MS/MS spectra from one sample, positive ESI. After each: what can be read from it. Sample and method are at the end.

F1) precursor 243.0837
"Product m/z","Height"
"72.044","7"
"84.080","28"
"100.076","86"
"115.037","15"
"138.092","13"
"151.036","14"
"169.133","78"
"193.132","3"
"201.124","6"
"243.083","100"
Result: By mass alone: 138.092 C8H12NO+, 100.076 C5H10NO+, 84.080 C5H10N+, 72.044 C3H6NO+. Commonly read as 84.080 (lysine or pipecolate immonium), though other structures fit. tR 7.8 min.

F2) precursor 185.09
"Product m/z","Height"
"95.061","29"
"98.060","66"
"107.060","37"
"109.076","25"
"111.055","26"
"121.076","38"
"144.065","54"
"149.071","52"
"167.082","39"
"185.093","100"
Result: By mass alone: 111.055 C5H7N2O+, 107.060 C6H7N2+. tR 7.8 min.

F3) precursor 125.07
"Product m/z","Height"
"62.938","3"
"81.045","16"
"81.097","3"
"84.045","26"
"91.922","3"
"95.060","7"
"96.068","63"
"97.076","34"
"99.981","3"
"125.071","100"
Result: By mass alone: 97.076 C5H9N2+, 95.060 C5H7N2+, 84.045 C4H6NO+, 81.045 C4H5N2+. Commonly read as 84.045 (glutamate or glutamine fragment), though other structures fit. tR 7.8 min.

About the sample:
Organism: Homo sapiens
Instrument: Q Exactive
Sample: material: urine; smoking: NonSmoker; method: pHILIC, Q Exactive, positive mode MS/MS; clinical group: resistant hypertension patients; extract: chloroform/methanol/water (1:3:1)
Dataset: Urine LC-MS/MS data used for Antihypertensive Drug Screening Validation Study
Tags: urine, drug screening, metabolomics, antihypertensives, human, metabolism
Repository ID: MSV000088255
